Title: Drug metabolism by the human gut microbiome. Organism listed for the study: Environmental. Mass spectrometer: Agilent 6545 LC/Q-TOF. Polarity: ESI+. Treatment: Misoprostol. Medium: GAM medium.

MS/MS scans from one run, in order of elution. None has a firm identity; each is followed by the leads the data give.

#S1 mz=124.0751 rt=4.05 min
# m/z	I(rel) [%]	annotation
104.044	13
108.043	100	C6H6NO+ loss of CH4
109.050	68
122.057	11
124.074	60	precursor
C7H10NO+; most likely C7H9NO as [M+H]+. No structure assigned.
Chance of each structure for C7H9NO [M+H]+: 4-(Methylamino)phenol, CNc1ccc(O)cc1: 35%; none of these: 65%

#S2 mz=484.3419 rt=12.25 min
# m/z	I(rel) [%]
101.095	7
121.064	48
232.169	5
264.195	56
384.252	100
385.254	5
Tentative formulas, best first: C30H46NO4+ 0.70. Top candidate: [M+H]+ of C30H45NO4. Under C30H46NO4+: fragments: 384.252 C24H34NO3+, 264.195 C16H26NO2+, 232.169 C15H22NO+, 121.064 C8H9O+, 101.095 C6H13O+. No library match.

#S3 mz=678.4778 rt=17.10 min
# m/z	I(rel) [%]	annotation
117.089	3
119.048	3
119.085	3
121.064	33	C8H9O+
121.099	3
131.070	6	C6H11O3+
133.085	100	C6H13O3+
135.080	4	C9H11O+
147.079	20	C10H11O+
149.095	12	C10H13O+
163.110	8	C11H15O+
165.090	22	C10H13O2+
167.105	3
177.112	13	C8H17O4+
191.105	4
193.121	4
209.115	4
247.205	81	C17H27O+
273.220	5	C19H29O+
291.230	47	C19H31O2+
292.234	3
537.483	3
[M+NH4]+ of C35H64O11; a weak lead is CCCCCCCCCc1ccc(OCCOCCOCCOCCOCCOCCOCCOCCOCCOCCO)cc1 or something close to it.
Chance of each structure for C35H64O11 [M+NH4]+: CCCCCCCCCc1ccc(OCCOCCOCCOCCOCCOCCOCCOCCOCCOCCO)cc1: 18%; CC(C)CC(C)CC(C)c1ccc(OCCOCCOCCOCCOCCOCCOCCOCCOCCOCCO)cc1: 6%; CCC(C)CCC(CC)c1ccc(OCCOCCOCCOCCOCCOCCOCCOCCOCCOCCO)cc1: 6%; CCCCCCC(C)(C)c1ccc(OCCOCCOCCOCCOCCOCCOCCOCCOCCOCCO)cc1: 4%; CC(C)CCCCCCc1ccc(OCCOCCOCCOCCOCCOCCOCCOCCOCCOCCO)cc1: 3%; none of these: 63%

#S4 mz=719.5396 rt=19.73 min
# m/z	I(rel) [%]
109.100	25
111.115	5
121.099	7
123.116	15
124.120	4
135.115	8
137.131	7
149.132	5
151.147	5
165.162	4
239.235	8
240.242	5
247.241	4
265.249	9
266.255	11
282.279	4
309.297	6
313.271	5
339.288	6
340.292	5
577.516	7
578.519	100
Ion formula probably C39H77NO8P+. The selected precursor is its M+1 isotope peak.

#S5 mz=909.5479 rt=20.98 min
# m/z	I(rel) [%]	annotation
511.244	3
537.221	21
555.234	16
569.248	2
581.215	17	C34H30N4NaO4+
587.260	13
599.218	3
613.238	14	C35H34N4NaO5+
631.250	100
632.250	6
909.544	36	precursor
C55H74N4NaO6+; most likely C55H74N4O6 as [M+Na]+. No structure assigned.

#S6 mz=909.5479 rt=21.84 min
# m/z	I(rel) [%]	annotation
511.245	4
537.224	35
555.235	24
569.249	2
581.214	20	C34H30N4NaO4+
587.260	19
599.223	2
613.239	20	C35H34N4NaO5+
631.251	100
632.254	6
909.548	42	precursor
Ion formula probably C55H74N4NaO6+. This scan alone may not settle the call.

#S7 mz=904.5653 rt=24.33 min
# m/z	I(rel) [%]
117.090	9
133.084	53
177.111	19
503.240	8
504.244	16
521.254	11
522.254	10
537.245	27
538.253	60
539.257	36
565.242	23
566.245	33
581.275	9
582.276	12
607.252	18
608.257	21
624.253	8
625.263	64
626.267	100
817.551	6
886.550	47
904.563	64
Neutral losses: H2O to 886.550. Formula: undetermined. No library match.
